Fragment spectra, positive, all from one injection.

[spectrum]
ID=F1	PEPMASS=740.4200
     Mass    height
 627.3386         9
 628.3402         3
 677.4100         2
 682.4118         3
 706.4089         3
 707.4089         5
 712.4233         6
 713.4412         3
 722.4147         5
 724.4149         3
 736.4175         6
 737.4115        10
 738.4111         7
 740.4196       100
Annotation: Mass differences fit CO to 712.4233. RT 415 s.

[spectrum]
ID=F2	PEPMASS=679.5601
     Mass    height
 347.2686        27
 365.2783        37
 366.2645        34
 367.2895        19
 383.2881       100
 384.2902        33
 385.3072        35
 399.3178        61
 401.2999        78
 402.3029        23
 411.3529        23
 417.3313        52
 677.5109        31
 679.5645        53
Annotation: Ion formula probably C40H75N2O6+. RT 616 s.

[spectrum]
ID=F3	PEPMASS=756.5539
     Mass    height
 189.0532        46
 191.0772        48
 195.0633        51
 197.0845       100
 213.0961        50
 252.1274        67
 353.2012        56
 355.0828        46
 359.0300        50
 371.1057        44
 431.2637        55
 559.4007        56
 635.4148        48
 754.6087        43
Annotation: Ion formula probably C42H79NO8P+. A better scan would help confirm this. RT 649 s.

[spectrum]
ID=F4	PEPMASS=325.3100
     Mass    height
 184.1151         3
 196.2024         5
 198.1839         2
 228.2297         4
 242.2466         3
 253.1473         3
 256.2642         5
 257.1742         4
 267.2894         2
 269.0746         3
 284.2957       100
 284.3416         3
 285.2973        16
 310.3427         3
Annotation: Ion formula probably C21H41O2+. This spectrum alone may not be enough to confirm it. Some main peaks are unassigned, so the spectrum may be mixed. RT 552 s.

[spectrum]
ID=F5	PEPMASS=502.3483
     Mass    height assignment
 173.1286        18 C8H17N2O2+
 201.1253        16 C12H15N3+•
 219.1337        88 C9H19N2O4+
 238.1580        49 C17H20N+
 239.1555        15
 240.1997        17
 266.2118       100 C16H28NO2+
 267.2109        21 C20H27+
 284.1589        54 C13H22N3O4+
 284.2281        14
 307.2406        21 C23H31+
 309.2159        16 C17H29N2O3+
 353.2435        19 C19H33N2O4+
 442.3310        17
Annotation: Ion formula probably C25H48N3O7+. Confidence 0.78. RT 364 s.

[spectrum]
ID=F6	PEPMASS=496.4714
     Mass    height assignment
 201.9559         8
 226.2127         9
 240.2349        16
 254.2486       100 C16H32NO+
 255.2478        29
 269.2721        11
 320.0790         6
 422.4706         8 C29H60N+
 436.4773         7
 466.4554         6
 468.3675         9
 480.4580         6
 482.3739         6
 494.4726        44
Annotation: Ion formula probably C31H62NO3+. Confidence 0.68. RT 654 s.

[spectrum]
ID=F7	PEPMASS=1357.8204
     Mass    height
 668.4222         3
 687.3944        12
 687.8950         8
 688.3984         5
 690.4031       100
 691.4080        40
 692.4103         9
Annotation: Ion formula probably C66H114N10NaO18+. This ion alone may not settle the call. Some main peaks are unassigned, so the spectrum may be mixed. RT 409 s.

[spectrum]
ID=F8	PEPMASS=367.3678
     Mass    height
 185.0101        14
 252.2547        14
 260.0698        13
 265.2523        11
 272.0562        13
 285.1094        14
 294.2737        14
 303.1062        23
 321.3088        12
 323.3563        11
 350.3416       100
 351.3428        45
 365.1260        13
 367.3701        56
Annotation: A weak lead: FA 19:1 amide of putrescine, C23H46N2O, [M+H]+. Some main peaks are unassigned, so the spectrum may be mixed. RT 411 s.

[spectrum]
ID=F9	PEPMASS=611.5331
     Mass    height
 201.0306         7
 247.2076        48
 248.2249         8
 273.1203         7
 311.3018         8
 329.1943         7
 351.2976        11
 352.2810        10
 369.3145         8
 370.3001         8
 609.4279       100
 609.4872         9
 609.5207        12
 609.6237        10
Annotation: Ion formula probably C36H71N2O5+. A better scan would help confirm this. RT 662 s.

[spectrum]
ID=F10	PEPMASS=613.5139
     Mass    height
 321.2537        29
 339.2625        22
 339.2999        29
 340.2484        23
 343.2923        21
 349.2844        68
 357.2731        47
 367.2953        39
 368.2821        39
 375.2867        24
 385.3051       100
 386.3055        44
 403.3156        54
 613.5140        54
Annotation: Formula candidates: C35H69N2O6+, score 0.80. Top candidate: [M+H]+ of C35H68N2O6. If C35H69N2O6+: fragments: 403.3156 C21H43N2O5+, 385.3051 C21H41N2O4+, 375.2867 C19H39N2O5+, 367.2953 C21H39N2O3+, 357.2731 C19H37N2O4+, 340.2484 C19H34NO4+, 339.2999 C20H39N2O2+, 339.2625 C19H35N2O3+, 321.2537 C19H33N2O2+. RT 573 s.

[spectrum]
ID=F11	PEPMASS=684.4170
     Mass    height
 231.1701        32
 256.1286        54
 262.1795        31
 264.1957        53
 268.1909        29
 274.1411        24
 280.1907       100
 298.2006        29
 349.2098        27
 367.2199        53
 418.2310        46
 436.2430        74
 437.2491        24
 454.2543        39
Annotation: No confident match or formula. RT 367 s.

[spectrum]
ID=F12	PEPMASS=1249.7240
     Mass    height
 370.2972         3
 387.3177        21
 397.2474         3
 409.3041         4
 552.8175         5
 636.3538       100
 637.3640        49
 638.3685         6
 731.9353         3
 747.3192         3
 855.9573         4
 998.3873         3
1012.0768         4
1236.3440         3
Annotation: Ion formula probably C58H102N10NaO18+. This ion alone may not settle the call. Some main peaks are unassigned, so the spectrum may be mixed. RT 348 s.

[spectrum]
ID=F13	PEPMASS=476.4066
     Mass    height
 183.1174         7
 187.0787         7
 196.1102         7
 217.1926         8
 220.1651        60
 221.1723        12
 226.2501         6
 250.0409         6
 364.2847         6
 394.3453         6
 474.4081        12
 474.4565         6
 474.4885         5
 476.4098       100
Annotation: Ion formula probably C28H55NNaO3+. This ion alone may not settle the call. RT 604 s.

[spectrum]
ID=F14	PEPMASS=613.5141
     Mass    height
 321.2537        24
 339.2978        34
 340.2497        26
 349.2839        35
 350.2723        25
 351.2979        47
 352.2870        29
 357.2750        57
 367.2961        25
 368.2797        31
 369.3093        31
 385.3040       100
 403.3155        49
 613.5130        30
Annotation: Formula candidates: C35H69N2O6+, score 0.70. If C35H69N2O6+: fragments: 403.3155 C21H43N2O5+, 385.3040 C21H41N2O4+, 369.3093 C21H41N2O3+, 368.2797 C21H38NO4+, 367.2961 C21H39N2O3+, 357.2750 C19H37N2O4+, 321.2537 C19H33N2O2+. RT 604 s.

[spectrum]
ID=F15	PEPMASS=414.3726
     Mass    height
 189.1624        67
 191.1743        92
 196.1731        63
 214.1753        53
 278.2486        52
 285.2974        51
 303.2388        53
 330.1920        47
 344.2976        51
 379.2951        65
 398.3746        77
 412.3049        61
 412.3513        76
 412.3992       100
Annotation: Ion formula probably C28H48NO+. Some main peaks are unassigned, so the spectrum may be mixed. RT 586 s.

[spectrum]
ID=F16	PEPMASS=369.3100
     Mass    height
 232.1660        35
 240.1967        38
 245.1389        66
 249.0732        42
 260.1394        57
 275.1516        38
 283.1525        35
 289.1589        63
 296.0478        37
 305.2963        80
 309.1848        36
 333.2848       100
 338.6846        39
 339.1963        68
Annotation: Ion formula probably C21H41N2O3+. A better scan would help confirm this. Some main peaks are unassigned, so the spectrum may be mixed. RT 405 s.

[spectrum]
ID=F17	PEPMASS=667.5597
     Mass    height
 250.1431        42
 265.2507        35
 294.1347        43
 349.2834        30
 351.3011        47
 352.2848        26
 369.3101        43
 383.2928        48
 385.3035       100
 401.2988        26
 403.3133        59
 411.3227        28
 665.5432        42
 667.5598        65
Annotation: Ion formula probably C39H75N2O6+. A better scan would help confirm this. RT 583 s.

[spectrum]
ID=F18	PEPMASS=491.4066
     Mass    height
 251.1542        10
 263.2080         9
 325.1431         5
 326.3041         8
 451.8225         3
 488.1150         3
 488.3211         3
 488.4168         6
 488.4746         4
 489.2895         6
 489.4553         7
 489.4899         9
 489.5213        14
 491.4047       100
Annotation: Ion formula probably C29H56NaO4+. This ion alone may not settle the call. RT 678 s.

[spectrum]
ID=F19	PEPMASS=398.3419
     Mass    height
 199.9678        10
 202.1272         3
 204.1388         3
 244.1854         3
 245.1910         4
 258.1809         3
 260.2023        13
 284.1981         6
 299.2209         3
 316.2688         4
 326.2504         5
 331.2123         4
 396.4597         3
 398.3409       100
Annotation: Ion formula probably C27H44NO+. A better scan would help confirm this. RT 594 s.

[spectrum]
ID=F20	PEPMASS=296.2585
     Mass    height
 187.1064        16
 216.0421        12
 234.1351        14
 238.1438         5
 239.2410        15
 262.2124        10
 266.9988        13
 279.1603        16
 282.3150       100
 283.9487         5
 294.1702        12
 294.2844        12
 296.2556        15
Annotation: Ion formula probably C18H34NO2+. Some main peaks are unassigned, so the spectrum may be mixed. RT 379 s.

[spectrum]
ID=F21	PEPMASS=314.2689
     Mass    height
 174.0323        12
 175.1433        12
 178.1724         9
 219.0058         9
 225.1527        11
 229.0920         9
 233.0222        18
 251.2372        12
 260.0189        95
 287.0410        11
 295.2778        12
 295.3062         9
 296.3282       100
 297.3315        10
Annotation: Ion formula probably C18H36NO3+. Some main peaks are unassigned, so the spectrum may be mixed. RT 453 s.

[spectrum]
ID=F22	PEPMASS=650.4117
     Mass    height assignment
 211.1104        19 C13H13N3+•
 236.2011       100 C15H26NO+
 239.1056        27 C16H15O2+
 256.1310        15
 264.1949        60 C16H26NO2+
 282.2064        30 C16H28NO3+
 333.2175        67 C19H29N2O3+
 334.2148        15
 392.2654        14
 402.2435        57
 403.2403        19 C17H33N5O6+•
 420.2480        50 C22H34N3O5+
 421.2517        14
 648.3862        19
Annotation: Likely formula C33H55N5O8 ([M+H]+, ion C33H56N5O8+). Confidence 0.82. RT 413 s.

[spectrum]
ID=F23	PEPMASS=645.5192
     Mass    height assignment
 237.2197        21
 254.2422         6
 305.2915         9
 306.2778         7 C20H36NO+
 333.2905        16 C21H37N2O+
 334.2970        15 C21H38N2O+•
 351.3010       100 C21H39N2O2+
 352.2870        63 C24H36N2+•
 353.2864        12
 369.3104        77 C21H41N2O3+
 370.3080        17
 387.3193        18
 391.2974        17
 392.3019         6
Annotation: Likely formula C39H68N2O5 ([M+H]+, ion C39H69N2O5+). Confidence 0.71. RT 572 s.
Chance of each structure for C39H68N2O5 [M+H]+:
  0.20 CCC=CCC=CCC=CCC=CCCCCC(=O)OC(CCCCCCCC)CCCCCCC(=O)NC(CCCN)C(=O)O
  0.80 other

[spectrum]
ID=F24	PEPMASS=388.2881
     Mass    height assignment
 193.0963         8
 194.0112         6
 202.1161         7
 203.1457         6 C11H23OS+
 215.1057         7
 260.2092         7
 264.0823         7
 291.0925         6
 292.0774         7
 294.2818        34
 295.2793        12
 306.1205         7
 340.2851       100 C20H38NO3+
 341.2862        15
Annotation: [M+H]+ of C21H41NO3S; a weak lead is Met-C16:0, CCCCCCCCCCCCCCCC(=O)NC(CCSC)C(=O)O or something close to it. Class: Carboxylic acids and derivatives. Confidence 0.57. RT 486 s.
Chance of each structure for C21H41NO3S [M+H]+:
  0.12 2-(octadecanoylamino)-3-sulfanylpropanoic acid, CCCCCCCCCCCCCCCCCC(=O)NC(CS)C(=O)O
  0.05 Met-C16:0, CCCCCCCCCCCCCCCC(=O)NC(CCSC)C(=O)O
  0.83 other

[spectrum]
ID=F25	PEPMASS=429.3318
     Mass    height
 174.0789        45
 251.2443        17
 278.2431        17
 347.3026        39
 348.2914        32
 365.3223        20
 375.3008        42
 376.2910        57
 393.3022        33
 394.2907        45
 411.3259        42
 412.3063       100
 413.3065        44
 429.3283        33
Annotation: Ion formula probably C23H45N2O5+. RT 352 s.

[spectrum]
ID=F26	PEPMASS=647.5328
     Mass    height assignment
 237.2192        20 C14H30NaO+
 333.2914        33 C21H37N2O+
 351.2984        77 C19H40N2NaO2+
 352.2850        78 C21H38NO3+
 367.2934        15
 369.3114        87
 387.3225        19
 391.3032        24
 397.3431        40
 533.4541        29
 536.3179        15
 587.4273        41
 645.5243        22
 647.5334       100 C37H72N2NaO5+ (precursor)
Annotation: Likely formula C37H72N2O5 ([M+Na]+, ion C37H72N2NaO5+). Class: Carboxylic acids and derivatives. This ion alone may not settle the call. Confidence 0.87. RT 628 s.

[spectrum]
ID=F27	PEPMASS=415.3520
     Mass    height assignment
 202.0676        19
 230.0657        31
 265.2527        12 C18H33O+
 282.2793        17 C18H36NO+
 333.3235        26
 338.3263        12
 354.2937        23
 361.3186        31
 379.3275        11
 380.3156       100 C23H42NO3+
 381.3219        26
 397.3420        21 C23H45N2O3+
 398.3258        36 C23H44NO4+
 399.3232        12 C22H43N2O4+
Annotation: Ion formula probably C23H47N2O4+. Confidence 0.81. RT 385 s.

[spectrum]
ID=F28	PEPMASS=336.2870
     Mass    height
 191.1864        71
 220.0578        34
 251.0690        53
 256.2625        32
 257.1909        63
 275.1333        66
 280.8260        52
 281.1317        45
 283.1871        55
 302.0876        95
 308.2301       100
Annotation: Ion formula C19H39NNaO2+; adduct and structure open. This ion alone may not settle the call. RT 473 s.

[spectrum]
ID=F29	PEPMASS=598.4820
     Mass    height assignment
 194.0751         8
 198.1125        12 C10H16NO3+
 234.0933         8
 343.2886        11
 416.2856         8
 456.3535         8
 522.4387         9
 536.5178         8
 538.8513         8
 540.4376        10
 580.4734       100 C38H62NO3+
 581.4709        54
 595.3073        11
 598.4741        11
Annotation: Ion formula probably C38H64NO4+. Confidence 0.89. RT 562 s.

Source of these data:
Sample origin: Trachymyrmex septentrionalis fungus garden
Instrument: maXis
Sample: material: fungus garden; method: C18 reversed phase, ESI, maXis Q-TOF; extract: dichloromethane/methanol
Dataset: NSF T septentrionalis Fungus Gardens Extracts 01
